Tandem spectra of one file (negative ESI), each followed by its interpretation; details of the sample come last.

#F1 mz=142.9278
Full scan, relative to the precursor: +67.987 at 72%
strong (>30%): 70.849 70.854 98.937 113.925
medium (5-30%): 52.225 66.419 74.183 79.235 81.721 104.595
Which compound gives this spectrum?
Likely inorganic or metal-containing ion. A better scan would help confirm this. (p = 0.78). Eluted at 1520 s. CE 21.5.

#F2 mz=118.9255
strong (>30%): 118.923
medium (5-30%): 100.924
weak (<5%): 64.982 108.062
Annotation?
Likely inorganic or metal-containing ion. A better scan would help confirm this. (p = 0.78) The spectrum may be mixed. Eluted at 1522 s. CE 21.5.

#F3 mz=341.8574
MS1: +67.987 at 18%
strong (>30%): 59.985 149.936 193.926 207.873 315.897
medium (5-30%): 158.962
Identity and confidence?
Likely inorganic or metal-containing ion. A better scan would help confirm this. (p = 0.78). Eluted at 1512 s. CE 21.5.

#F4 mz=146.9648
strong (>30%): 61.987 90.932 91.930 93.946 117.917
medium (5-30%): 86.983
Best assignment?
Likely inorganic or metal-containing ion. (p = 0.80) The spectrum may be mixed. Eluted at 1513 s. CE 21.5.

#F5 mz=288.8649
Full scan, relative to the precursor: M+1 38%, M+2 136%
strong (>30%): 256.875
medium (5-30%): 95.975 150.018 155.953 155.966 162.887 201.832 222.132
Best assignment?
Likely inorganic or metal-containing ion. (p = 0.65). Eluted at 1522 s. CE 21.5.

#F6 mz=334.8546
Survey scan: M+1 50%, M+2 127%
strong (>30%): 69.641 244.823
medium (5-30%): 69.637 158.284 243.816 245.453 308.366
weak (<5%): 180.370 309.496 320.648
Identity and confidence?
Likely inorganic or metal-containing ion. A better scan would help confirm this. (p = 0.78). Eluted at 1521 s. CE 21.5.

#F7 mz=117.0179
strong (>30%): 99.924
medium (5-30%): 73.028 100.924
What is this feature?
Likely inorganic or metal-containing ion. (p = 0.80) The spectrum may be mixed. Eluted at 1521 s. CE 21.5.

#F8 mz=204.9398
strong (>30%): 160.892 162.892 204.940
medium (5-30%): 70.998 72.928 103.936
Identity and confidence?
Likely inorganic or metal-containing ion. A better scan would help confirm this. (p = 0.78). Eluted at 1514 s. CE 21.5.

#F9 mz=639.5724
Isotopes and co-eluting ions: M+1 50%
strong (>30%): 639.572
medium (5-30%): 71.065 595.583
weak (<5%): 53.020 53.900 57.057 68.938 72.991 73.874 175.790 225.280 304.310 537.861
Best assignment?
Likely inorganic or metal-containing ion. A better scan would help confirm this. (p = 0.78). Eluted at 1519 s. CE 21.5.

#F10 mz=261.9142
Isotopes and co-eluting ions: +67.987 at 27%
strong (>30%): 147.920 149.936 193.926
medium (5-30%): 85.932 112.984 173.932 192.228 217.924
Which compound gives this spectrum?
Likely inorganic or metal-containing ion. (p = 0.80). Eluted at 1514 s. CE 21.5.

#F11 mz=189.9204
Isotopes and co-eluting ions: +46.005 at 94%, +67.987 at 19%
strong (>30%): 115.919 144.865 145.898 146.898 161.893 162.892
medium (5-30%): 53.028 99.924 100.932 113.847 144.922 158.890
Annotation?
Likely inorganic or metal-containing ion. (p = 0.80). Eluted at 1512 s. CE 21.5.

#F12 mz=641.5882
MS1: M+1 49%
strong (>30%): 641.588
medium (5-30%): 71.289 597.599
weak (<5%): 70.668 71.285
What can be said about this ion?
Tentative composition C43H77O3-. A better scan would help confirm this. Eluted at 1515 s. CE 21.5.

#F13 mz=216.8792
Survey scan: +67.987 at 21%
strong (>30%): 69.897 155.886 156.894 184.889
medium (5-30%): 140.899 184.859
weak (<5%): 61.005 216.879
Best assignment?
Likely inorganic or metal-containing ion. (p = 0.80). Eluted at 1513 s. CE 21.5.

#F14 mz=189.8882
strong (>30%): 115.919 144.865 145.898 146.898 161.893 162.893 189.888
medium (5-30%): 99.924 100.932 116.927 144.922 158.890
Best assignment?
Likely inorganic or metal-containing ion. (p = 0.80) The spectrum may be mixed. Eluted at 1512 s. CE 21.5.

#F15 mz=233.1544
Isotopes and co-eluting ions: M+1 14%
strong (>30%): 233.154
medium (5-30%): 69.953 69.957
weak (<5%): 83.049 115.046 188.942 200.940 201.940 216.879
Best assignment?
Likely inorganic or metal-containing ion. A better scan would help confirm this. (p = 0.78). Eluted at 1518 s. CE 21.5.

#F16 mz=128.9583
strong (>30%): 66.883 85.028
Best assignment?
Likely inorganic or metal-containing ion. A better scan would help confirm this. (p = 0.78) The spectrum may be mixed. Eluted at 1511 s. CE 21.5.

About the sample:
Organism: Solanum lycopersicum
Instrument: Thermo Q Exactive Plus Orbitrap
Study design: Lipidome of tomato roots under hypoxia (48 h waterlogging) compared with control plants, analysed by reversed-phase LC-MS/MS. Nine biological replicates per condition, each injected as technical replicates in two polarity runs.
Run details: method: C30 reversed phase, negative mode; treatment: hypoxia (48 h waterlogging); strain: Moneymaker; material: roots; extract: isopropanol/chloroform/methanol lipid extraction
Project: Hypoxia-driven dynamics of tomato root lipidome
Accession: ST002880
